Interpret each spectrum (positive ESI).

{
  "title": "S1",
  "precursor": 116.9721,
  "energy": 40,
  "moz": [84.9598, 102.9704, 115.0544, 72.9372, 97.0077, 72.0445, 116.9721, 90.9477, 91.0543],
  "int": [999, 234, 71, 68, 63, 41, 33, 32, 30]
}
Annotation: Likely inorganic or metal-containing ion. Confidence 0.80. The spectrum may be mixed. RT = 3.9 min

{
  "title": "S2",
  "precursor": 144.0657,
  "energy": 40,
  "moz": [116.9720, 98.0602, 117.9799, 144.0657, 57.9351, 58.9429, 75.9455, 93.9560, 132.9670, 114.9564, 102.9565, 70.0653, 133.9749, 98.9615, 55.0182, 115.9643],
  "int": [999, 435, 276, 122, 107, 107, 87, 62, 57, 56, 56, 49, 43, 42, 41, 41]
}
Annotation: The ion is C6H10NO3+. Possibly formed in the source. Much of the strong signal is not assigned to this ion. The spectrum may be mixed. RT = 2.4 min

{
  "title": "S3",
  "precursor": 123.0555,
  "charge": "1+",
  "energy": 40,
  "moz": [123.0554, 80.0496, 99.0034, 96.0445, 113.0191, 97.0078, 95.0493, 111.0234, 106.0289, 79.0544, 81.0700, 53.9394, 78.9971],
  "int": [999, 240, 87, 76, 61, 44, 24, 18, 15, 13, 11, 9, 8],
  "ann": ["C6H7N2O+ (precursor)", "C5H6N+ loss of HNCO", "", "C5H6NO+ loss of HCN", "", "", "", "", "C6H4NO+ loss of NH3", "", "", "", ""]
}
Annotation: Likely Nicotinamide, NC(=O)c1cccnc1 (C6H6N2O, [M+H]+). Likely class: Pyridines and derivatives. Confidence 0.72. RT = 2.0 min.
Possible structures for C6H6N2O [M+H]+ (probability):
  Nicotinamide, NC(=O)c1cccnc1, p=0.72
  not listed, p=0.28

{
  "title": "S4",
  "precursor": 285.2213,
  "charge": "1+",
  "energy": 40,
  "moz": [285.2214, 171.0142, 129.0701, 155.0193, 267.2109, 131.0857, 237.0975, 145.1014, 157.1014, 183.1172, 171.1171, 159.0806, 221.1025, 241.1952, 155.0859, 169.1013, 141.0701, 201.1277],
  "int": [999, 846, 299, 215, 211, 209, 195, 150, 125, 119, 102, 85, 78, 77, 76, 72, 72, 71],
  "ann": ["C20H29O+ (precursor)", "", "C10H9+", "", "C20H27+ loss of H2O", "C10H11+", "", "C11H13+", "C12H13+", "C14H15+", "C13H15+", "C11H11O+", "", "C18H25+ loss of C2H4O", "C12H11+", "C13H13+", "C11H9+", "C14H17O+ loss of C6H12"]
}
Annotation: Best ion formula, uncertain: C20H29O+. Confidence 0.67. RT = 9.0 min

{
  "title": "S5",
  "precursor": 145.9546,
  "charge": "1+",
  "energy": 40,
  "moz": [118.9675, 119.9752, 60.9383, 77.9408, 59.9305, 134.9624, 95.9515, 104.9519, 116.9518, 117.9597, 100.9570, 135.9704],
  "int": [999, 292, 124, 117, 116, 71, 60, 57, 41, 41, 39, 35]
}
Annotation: Likely inorganic or metal-containing ion. Confidence 0.80. RT = 7.3 min

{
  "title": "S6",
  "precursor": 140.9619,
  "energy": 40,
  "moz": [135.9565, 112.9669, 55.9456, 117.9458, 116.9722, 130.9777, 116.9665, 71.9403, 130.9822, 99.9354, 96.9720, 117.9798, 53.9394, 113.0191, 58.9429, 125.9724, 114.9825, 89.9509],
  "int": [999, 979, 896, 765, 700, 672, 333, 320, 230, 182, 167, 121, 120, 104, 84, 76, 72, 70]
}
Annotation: Likely inorganic or metal-containing ion. Confidence 0.80. RT = 2.9 min

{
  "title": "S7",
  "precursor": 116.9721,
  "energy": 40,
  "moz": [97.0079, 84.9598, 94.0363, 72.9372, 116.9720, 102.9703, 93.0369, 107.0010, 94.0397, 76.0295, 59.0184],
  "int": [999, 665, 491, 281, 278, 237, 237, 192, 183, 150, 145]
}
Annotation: Likely inorganic or metal-containing ion. A better scan would help confirm this. Confidence 0.78. RT = 1.9 min

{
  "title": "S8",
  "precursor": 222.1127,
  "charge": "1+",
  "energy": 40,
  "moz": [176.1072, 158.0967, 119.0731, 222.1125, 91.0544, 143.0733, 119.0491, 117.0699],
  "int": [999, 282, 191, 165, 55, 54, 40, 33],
  "ann": ["C11H14NO+ loss of CH2O2", "C11H12N+ loss of CH2O2 + H2O", "C8H9N+•", "C12H16NO3+ (precursor)", "C7H7+", "", "C8H7O+", ""]
}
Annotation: Tentatively 2-(2-oxopropylamino)-3-phenylpropanoic acid, CC(=O)CNC(Cc1ccccc1)C(=O)O (C12H15NO3, [M+H]+). Confidence 0.64. RT = 3.1 min.
Possible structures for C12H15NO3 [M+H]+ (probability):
  2-(2-oxopropylamino)-3-phenylpropanoic acid, CC(=O)CNC(Cc1ccccc1)C(=O)O, p=0.64
  not listed, p=0.36

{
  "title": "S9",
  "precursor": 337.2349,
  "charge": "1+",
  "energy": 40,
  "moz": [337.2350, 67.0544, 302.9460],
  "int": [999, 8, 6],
  "ann": ["C18H34NaO4+ (precursor)", "C5H7+", ""]
}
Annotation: A weak lead: FA 18:1;O2, C18H34O4, [M+Na]+. Another ion of the same compound would help confirm this. Confidence 0.70. RT = 8.6 min

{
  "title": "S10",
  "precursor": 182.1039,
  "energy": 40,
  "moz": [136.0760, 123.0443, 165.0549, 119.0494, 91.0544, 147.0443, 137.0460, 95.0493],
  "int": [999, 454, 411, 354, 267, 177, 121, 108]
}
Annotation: No confident formula. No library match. The spectrum may be mixed. RT = 1.1 min

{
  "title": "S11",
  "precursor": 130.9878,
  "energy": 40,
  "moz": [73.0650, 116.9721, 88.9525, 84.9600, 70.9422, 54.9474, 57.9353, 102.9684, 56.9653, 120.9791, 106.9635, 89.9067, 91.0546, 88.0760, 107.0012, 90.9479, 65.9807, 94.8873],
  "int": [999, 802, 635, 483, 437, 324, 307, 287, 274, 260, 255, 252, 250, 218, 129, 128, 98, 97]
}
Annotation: Likely inorganic or metal-containing ion. Confidence 0.80. RT = 9.2 min

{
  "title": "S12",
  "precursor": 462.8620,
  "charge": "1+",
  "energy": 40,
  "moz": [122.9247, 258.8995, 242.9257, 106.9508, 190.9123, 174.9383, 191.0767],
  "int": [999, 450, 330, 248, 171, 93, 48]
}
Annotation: Likely inorganic or metal-containing ion. Confidence 0.80. RT = 0.6 min

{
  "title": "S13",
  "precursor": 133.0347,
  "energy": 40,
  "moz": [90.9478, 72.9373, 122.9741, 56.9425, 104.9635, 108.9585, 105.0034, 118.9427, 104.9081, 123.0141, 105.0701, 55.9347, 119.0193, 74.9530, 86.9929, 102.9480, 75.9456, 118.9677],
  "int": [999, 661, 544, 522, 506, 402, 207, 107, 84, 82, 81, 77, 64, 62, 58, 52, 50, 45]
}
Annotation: Likely inorganic or metal-containing ion. Confidence 0.80. The spectrum may be mixed. RT = 8.5 min

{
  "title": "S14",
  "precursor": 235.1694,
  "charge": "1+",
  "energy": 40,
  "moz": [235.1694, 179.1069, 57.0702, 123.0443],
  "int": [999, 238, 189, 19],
  "ann": ["C15H23O2+ (precursor)", "C11H15O2+ (*c1cc(C=O)cc(C(C)(C)C)c1O)", "C4H9+ (*C(C)(C)C)", "C7H7O2+"]
}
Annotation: Likely 3,5-Ditert-butyl-4-hydroxybenzaldehyde, CC(C)(C)c1cc(C=O)cc(C(C)(C)C)c1O (C15H22O2, [M+H]+). Confidence 0.88. RT = 8.3 min.
Possible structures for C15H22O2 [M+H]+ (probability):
  3,5-Ditert-butyl-4-hydroxybenzaldehyde, CC(C)(C)c1cc(C=O)cc(C(C)(C)C)c1O, p=0.88
  3,5-Di-tert-butylsalicylaldehyde, CC(C)(C)c1cc(C=O)c(O)c(C(C)(C)C)c1, p=0.06
  not listed, p=0.06

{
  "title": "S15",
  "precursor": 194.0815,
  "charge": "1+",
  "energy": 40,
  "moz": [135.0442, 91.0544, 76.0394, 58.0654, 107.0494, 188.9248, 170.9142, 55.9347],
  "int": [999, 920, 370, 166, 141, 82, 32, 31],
  "ann": ["C8H7O2+ loss of C2H5NO", "C7H7+ benzyl/tropylium", "C2H6NO2+", "C3H8N+", "C7H7O+ loss of C3H5NO2", "", "", ""]
}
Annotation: Likely Phenylacetylglycine, O=C(O)CNC(=O)Cc1ccccc1 (C10H11NO3, [M+H]+). Likely class: Carboxylic acids and derivatives. Confidence 0.90. The spectrum may be mixed. RT = 4.3 min.
Possible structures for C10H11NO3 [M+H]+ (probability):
  Phenylacetylglycine, O=C(O)CNC(=O)Cc1ccccc1, p=0.90
  not listed, p=0.10

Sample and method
Organism or sample type: Mus musculus
MS platform: Thermo Q Exactive HF hybrid Orbitrap
Study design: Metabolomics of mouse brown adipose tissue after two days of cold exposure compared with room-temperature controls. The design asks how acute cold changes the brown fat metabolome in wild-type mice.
Method: positive mode, BEH C18
Genotype: wild type
Time: 2 days
Material: brown adipose tissue
Treatment: room temperature control 23 C
Data set: Paracrine stimulation of brown adipose tissue vascularization by adipocyte O-GlcNAc signaling
